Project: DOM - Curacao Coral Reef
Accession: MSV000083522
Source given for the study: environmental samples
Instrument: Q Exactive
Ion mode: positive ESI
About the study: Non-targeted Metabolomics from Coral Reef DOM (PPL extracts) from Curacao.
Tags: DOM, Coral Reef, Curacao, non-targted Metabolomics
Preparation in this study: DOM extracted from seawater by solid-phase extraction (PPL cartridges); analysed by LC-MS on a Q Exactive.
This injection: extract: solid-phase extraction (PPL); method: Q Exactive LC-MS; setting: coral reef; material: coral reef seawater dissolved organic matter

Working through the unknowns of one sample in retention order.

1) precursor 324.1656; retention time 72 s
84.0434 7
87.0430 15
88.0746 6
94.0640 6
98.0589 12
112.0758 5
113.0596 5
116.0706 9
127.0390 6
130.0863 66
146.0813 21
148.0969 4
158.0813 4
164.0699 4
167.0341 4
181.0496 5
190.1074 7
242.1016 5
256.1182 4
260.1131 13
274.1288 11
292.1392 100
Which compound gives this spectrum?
Neutral losses: CH4O to 292.1392. Candidate ion formulas, none certain: C13H26NO8+, score 0.87. If C13H26NO8+: fragments: 292.1392 C12H22NO7+, 274.1288 C12H20NO6+, 260.1131 C11H18NO6+, 256.1182 C12H18NO5+, 242.1016 C11H16NO5+, 190.1074 C8H16NO4+, 167.0341 C8H7O4+, 164.0699 C9H10NO2+, 158.0813 C7H12NO3+, 148.0969 C6H14NO3+, 146.0813 C6H12NO3+, 130.0863 C6H12NO2+, 127.0390 C6H7O3+, 116.0706 C5H10NO2+, 113.0596 C6H9O2+, 112.0758 C6H10NO+.

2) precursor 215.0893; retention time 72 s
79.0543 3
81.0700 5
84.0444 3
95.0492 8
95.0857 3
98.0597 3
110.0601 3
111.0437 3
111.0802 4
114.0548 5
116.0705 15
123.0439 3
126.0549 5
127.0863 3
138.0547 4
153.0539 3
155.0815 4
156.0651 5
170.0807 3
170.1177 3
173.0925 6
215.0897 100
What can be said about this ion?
Likely formula C8H16O5 ([M+Na]+, ion C8H16NaO5+).

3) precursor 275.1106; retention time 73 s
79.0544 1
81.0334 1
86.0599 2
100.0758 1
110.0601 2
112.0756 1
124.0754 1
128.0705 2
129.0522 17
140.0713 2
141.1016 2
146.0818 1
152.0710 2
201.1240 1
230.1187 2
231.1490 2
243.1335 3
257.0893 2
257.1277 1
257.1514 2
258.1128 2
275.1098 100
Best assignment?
Neutral losses: C6H10O4 to 129.0522. By mass alone: 152.0710 C8H10NO2+, 128.0705 C6H10NO2+, 124.0754 C7H10NO+, 112.0756 C6H10NO+, 110.0601 C6H8NO+, 100.0758 C5H10NO+, 86.0599 C4H8NO+, 81.0334 C5H5O+, 79.0544 C6H7+.

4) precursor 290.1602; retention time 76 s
83.0494 4 C5H7O+
84.0443 4 C4H6NO+
86.0602 10 C4H8NO+
100.1122 32 C6H14N+
110.0605 5 C6H8NO+
111.0442 9 C6H7O2+
112.0757 5 C6H10NO+
122.0602 12 C7H8NO+
128.0706 9 C6H10NO2+
138.0552 4 C7H8NO2+
140.0707 24 C7H10NO2+
152.0707 7 C8H10NO2+
214.1078 39 C10H16NO4+ loss of C3H8O2
258.1338 100 C12H20NO5+ loss of CH4O
Which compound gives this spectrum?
Likely formula C13H23NO6 ([M+H]+, ion C13H24NO6+). Confidence 0.86.

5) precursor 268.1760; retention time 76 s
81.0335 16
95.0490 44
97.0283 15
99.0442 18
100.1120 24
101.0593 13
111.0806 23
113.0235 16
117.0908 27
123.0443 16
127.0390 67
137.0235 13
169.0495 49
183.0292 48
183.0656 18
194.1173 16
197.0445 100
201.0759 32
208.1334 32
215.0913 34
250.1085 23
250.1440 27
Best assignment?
Tentative composition C11H26NO6+. The call may need more than this one scan.

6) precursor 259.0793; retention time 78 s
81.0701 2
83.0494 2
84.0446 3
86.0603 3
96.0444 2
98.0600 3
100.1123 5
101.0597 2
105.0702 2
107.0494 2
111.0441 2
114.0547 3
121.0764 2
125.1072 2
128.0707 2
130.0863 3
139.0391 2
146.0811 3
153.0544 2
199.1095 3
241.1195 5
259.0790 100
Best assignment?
Tentative composition C9H16NaO7+. Another ion of the same compound would help confirm this.

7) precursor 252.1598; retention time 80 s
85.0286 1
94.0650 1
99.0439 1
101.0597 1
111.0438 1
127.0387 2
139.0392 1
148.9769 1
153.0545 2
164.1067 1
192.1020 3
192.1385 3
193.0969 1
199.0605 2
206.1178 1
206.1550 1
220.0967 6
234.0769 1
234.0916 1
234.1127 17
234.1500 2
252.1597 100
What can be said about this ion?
Tentative composition C14H22NO3+. This scan alone may not settle the call.

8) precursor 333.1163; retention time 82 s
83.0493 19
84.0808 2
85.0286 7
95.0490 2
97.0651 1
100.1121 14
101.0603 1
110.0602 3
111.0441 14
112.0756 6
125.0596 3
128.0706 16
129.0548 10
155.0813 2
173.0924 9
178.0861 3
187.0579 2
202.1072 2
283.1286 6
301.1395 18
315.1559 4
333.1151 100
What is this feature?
By mass alone: 173.0924 C7H13N2O3+, 155.0813 C7H11N2O2+, 129.0548 C6H9O3+, 128.0706 C6H10NO2+, 125.0596 C7H9O2+, 112.0756 C6H10NO+, 111.0441 C6H7O2+, 110.0602 C6H8NO+, 100.1121 C6H14N+, 97.0651 C6H9O+, 95.0490 C6H7O+, 85.0286 C4H5O2+, 84.0808 C5H10N+, 83.0493 C5H7O+.

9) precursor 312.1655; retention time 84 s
75.0443 44 C3H7O2+
85.0284 14 C4H5O2+
87.0443 16 C4H7O2+
97.0286 24 C5H5O2+
111.0441 22 C6H7O2+
115.0390 15 C5H7O3+
117.0911 25 C6H13O2+
127.0393 47 C6H7O3+
139.0391 65 C7H7O3+
153.0549 15 C8H9O3+
155.0339 52 C7H7O4+
157.0496 19 C7H9O4+
167.0342 37 C8H7O4+
171.0651 29 C8H11O4+
185.0445 82
199.0597 30 C9H11O5+
227.0554 14
231.0494 15
245.0658 100
259.0813 46
267.1818 39
294.1713 13
Which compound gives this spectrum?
Composition C12H26NO8+; not identified further. Another ion of the same compound would help confirm this. Confidence 0.93.

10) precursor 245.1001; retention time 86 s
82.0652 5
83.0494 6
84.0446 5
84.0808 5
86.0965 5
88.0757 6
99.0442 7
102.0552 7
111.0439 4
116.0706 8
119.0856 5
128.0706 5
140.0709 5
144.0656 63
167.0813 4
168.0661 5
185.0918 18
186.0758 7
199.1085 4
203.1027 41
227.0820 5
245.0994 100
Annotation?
Tentative composition C9H18NaO6+. The call may need more than this one scan.

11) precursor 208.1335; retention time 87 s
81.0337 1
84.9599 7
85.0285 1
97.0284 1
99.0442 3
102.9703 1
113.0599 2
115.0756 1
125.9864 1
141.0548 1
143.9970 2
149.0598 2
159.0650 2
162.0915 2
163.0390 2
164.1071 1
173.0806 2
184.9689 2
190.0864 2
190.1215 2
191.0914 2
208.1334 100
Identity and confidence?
Tentative composition C12H18NO2+. This scan alone may not settle the call.

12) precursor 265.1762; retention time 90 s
111.0442 15 C6H7O2+
126.0551 9 C6H8NO2+
128.0707 32 C6H10NO2+
170.0813 100 C8H12NO3+ loss of C3H13NO2
188.0919 52 C8H14NO4+ loss of C3H11NO
220.1178 7 C9H18NO5+ loss of C2H7N
Best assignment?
Likely formula C11H21NO5 ([M+NH4]+, ion C11H25N2O5+). Confidence 0.84.

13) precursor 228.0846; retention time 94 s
87.0442 6 C4H7O2+
95.0856 4 C7H11+
128.9509 5
146.9610 5
150.0913 7
154.0865 6 C8H12NO2+ loss of H3NaO3
163.9403 17
168.1018 5
168.1383 6
175.0970 5 C8H15O4+ loss of NNaO
181.9510 7
196.0582 100 C7H11NNaO4+ loss of CH4O
196.0964 5
210.0759 5
210.1130 7
210.1492 9
228.0844 47 precursor
Identity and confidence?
Likely formula C8H15NO5 ([M+Na]+, ion C8H15NNaO5+). Confidence 0.78.

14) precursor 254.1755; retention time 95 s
85.0286 4 C4H5O2+
87.0443 4 C4H7O2+
95.0129 2 C5H3O2+
99.0443 2 C5H7O2+
101.0237 2 C4H5O3+
109.0284 2 C6H5O2+
127.0390 45 C6H7O3+
133.0492 2
155.0339 9
169.0496 2
173.0447 3
187.0600 5
205.0709 4
254.1753 100 precursor
What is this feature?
Tentative composition C14H24NO3+. Confidence 0.65.

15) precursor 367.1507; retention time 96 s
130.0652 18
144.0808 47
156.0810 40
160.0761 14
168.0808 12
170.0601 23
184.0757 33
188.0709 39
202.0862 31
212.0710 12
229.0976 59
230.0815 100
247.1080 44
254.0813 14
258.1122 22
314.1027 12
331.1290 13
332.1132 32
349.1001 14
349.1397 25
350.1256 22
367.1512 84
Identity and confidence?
Neutral losses: H2O to 349.1397, H2O + NH3 to 332.1132, 2 H2O to 331.1290. Candidate ion formulas, none certain: C17H23N2O7+, score 0.92. The first would be C17H22N2O7 as [M+H]+. If C17H23N2O7+: main product ions: 349.1397 C17H21N2O6+, 332.1132 C17H18NO6+, 331.1290 C17H19N2O5+, 314.1027 C17H16NO5+, 258.1122 C15H16NO3+, 254.0813 C15H12NO3+, 247.1080 C13H15N2O3+, 230.0815 C13H12NO3+, 229.0976 C13H13N2O2+, 202.0862 C12H12NO2+, 188.0709 C11H10NO2+, 184.0757 C12H10NO+, 170.0601 C11H8NO+, 168.0808 C12H10N+, 160.0761 C10H10NO+, 156.0810 C11H10N+, 144.0808 C10H10N+, 130.0652 C9H8N+. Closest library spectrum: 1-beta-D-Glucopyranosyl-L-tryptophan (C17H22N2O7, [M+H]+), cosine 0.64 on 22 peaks; too weak to name it.
